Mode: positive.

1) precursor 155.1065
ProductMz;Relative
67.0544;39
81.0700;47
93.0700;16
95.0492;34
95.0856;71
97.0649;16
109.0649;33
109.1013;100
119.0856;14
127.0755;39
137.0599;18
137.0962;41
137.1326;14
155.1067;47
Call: Likely formula C9H14O2 ([M+H]+, ion C9H15O2+). Observed at 471 s.
Chance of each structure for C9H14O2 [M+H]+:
  5-pent-1-enyloxolan-2-one, CCCC=CC1CCC(=O)O1 18%
  not listed 82%
Annotated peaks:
  67.0544 = C5H7+
  81.0700 = C6H9+
  93.0700 = C7H9+
  95.0492 = C6H7O+
  95.0856 = C7H11+
  97.0649 = C6H9O+
  109.0649 = C7H9O+
  109.1013 = C8H13+
  119.0856 = C9H11+
  127.0755 = C7H11O2+
  137.0962 = C9H13O+
  155.1067 = precursor

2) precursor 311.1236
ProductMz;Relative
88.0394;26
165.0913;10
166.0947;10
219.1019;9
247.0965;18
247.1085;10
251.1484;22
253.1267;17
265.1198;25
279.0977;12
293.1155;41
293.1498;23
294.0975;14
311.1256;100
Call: Ion formula probably C14H19N2O6+. This scan alone may not settle the call. Observed at 471 s.

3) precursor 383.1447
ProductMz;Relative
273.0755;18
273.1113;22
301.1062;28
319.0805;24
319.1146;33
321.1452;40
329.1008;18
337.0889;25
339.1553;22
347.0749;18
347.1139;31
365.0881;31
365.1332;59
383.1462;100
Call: Ion formula probably C17H23N2O8+. This ion alone may not settle the call. Observed at 473 s.
Annotated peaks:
  273.0755 = C15H13O5+
  319.0805 = C16H15O7+
  319.1146 = C12H19N2O8+
  321.1452 = C16H21N2O5+
  339.1553 = C16H23N2O6+
  383.1462 = precursor

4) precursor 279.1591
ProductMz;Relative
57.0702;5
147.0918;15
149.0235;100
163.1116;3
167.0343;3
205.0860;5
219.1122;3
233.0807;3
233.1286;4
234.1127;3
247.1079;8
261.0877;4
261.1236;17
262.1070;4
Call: Tentatively Dibutyl phthalate, CCCCOC(=O)c1ccccc1C(=O)OCCCC or a related isomer (C16H22O4, [M+H]+). Class: Benzene and substituted derivatives. Observed at 473 s.
Chance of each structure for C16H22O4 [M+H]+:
  Dibutyl phthalate, CCCCOC(=O)c1ccccc1C(=O)OCCCC 19%
  Octyl hydrogen phthalate, CCCCCCCCOC(=O)c1ccccc1C(=O)O 10%
  Butyl isobutyl phthalate, CCCCOC(=O)c1ccccc1C(=O)OCC(C)C 6%
  Diisobutyl phthalate, CC(C)COC(=O)c1ccccc1C(=O)OCC(C)C 4%
  not listed 61%
Annotated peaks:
  57.0702 = C4H9+
  149.0235 = C8H5O3+
  205.0860 = C12H13O3+

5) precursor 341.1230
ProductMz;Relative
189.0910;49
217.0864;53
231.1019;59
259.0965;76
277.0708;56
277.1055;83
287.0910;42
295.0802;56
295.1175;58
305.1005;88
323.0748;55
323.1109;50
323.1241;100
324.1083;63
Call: Likely formula C16H20O8 ([M+H]+, ion C16H21O8+). Observed at 473 s.
Annotated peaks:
  189.0910 = C12H13O2+
  217.0864 = C13H13O3+
  231.1019 = C14H15O3+
  259.0965 = C15H15O4+
  277.0708 = C14H13O6+
  287.0910 = C16H15O5+
  295.1175 = C15H19O6+

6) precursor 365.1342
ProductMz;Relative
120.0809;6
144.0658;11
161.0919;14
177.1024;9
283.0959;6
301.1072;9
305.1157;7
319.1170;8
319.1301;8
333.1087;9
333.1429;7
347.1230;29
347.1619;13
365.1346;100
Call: Likely formula C17H20N2O7 ([M+H]+, ion C17H21N2O7+). Observed at 474 s.
Annotated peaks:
  120.0809 = C8H10N+
  144.0658 = C6H10NO3+
  161.0919 = C6H13N2O3+
  177.1024 = C10H13N2O+
  333.1087 = C16H17N2O6+
  347.1230 = C17H19N2O6+
  365.1346 = precursor

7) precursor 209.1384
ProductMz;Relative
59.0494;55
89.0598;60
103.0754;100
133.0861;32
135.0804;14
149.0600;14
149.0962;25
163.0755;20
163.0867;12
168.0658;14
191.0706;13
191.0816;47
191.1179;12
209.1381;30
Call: By mass alone: 133.0861 C6H13O3+, 103.0754 C5H11O2+, 89.0598 C4H9O2+, 59.0494 C3H7O+. Possible markers: 133.0861 (polyethylene glycol unit), 89.0598 (polyethylene glycol unit). Formula candidates: C9H21O5+ (score 0.40, explains 52%). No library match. Observed at 475 s.

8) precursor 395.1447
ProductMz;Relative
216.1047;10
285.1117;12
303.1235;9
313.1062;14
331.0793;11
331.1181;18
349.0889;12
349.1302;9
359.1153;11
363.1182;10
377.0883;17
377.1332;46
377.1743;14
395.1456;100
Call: The ion is C18H23N2O8+. This scan alone may not settle the call. Observed at 476 s.

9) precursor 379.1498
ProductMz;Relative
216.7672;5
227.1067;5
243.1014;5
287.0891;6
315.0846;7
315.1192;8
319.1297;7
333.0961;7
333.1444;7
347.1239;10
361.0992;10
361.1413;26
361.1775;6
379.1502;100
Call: Ion formula probably C18H23N2O7+. This scan alone may not settle the call. Observed at 476 s.
Annotated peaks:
  227.1067 = C15H15O2+
  243.1014 = C15H15O3+
  315.1192 = C13H19N2O7+
  319.1297 = C16H19N2O5+
  333.0961 = C17H17O7+
  333.1444 = C17H21N2O5+
  347.1239 = C17H19N2O6+
  379.1502 = precursor

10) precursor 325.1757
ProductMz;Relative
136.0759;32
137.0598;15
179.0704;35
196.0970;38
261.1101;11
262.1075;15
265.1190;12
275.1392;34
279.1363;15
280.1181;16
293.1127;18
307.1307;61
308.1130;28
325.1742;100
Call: Probably not a sample metabolite as such: calcium adduct ion, CaC10H29N4O5+. Observed at 476 s.

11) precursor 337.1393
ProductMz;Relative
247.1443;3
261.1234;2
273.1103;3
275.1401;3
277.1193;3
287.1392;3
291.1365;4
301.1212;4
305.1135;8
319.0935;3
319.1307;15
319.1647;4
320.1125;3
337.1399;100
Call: Ion formula probably C16H21N2O6+. Observed at 477 s.

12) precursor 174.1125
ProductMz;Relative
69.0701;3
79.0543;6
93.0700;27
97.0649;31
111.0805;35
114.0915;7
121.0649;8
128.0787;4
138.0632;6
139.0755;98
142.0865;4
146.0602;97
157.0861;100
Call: Likely formula C8H12O3 ([M+NH4]+, ion C8H16NO3+). Observed at 478 s.
Annotated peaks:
  79.0543 = C6H7+
  93.0700 = C7H9+
  97.0649 = C6H9O+
  111.0805 = C7H11O+
  121.0649 = C8H9O+
  139.0755 = C8H11O2+
  157.0861 = C8H13O3+

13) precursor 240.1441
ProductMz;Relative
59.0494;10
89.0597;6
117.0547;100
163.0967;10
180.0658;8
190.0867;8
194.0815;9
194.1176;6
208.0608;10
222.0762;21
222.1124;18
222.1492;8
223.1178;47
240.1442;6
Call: Tentatively methyl 2-[2-[2-(2-hydroxyethoxy)ethoxy]ethoxy]acetate, COC(=O)COCCOCCOCCO or a related isomer (C9H18O6, [M+NH4]+). Class: Carboxylic acids and derivatives. Observed at 479 s.
Chance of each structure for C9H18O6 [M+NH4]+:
  methyl 2-[2-[2-(2-hydroxyethoxy)ethoxy]ethoxy]acetate, COC(=O)COCCOCCOCCO 44%
  2-[2-(2-hydroxyethoxy)ethoxy]ethyl 2-methoxyacetate, COCC(=O)OCCOCCOCCO 4%
  not listed 52%
Annotated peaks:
  59.0494 = C3H7O+
  89.0597 = C4H9O2+
  117.0547 = C5H9O3+
  163.0967 = C7H15O4+
  223.1178 = C9H19O6+
  240.1442 = precursor

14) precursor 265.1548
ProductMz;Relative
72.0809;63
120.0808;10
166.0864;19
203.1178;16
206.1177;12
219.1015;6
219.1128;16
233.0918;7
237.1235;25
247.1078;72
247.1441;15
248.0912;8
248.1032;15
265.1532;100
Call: Likely formula C14H20N2O3 ([M+H]+, ion C14H21N2O3+). Observed at 479 s.
Annotated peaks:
  72.0809 = C4H10N+
  120.0808 = C8H10N+
  166.0864 = C9H12NO2+
  203.1178 = C12H15N2O+
  206.1177 = C12H16NO2+
  219.1015 = C13H15O3+
  219.1128 = C12H15N2O2+
  237.1235 = C12H17N2O3+
  247.1441 = C14H19N2O2+
  265.1532 = precursor

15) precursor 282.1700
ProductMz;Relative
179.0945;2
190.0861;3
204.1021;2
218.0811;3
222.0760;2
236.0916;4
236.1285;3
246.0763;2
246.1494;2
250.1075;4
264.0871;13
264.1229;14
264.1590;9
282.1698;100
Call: Ion formula probably C15H24NO4+. Observed at 482 s.

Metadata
Source given for the study: environmental samples
Study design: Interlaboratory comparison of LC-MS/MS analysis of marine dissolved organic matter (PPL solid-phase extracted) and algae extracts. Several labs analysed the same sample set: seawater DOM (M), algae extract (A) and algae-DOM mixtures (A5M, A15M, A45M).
Sample: material: algae extract 5% in marine DOM; extract: PPL solid-phase extraction; method: laboratory 24
Dataset: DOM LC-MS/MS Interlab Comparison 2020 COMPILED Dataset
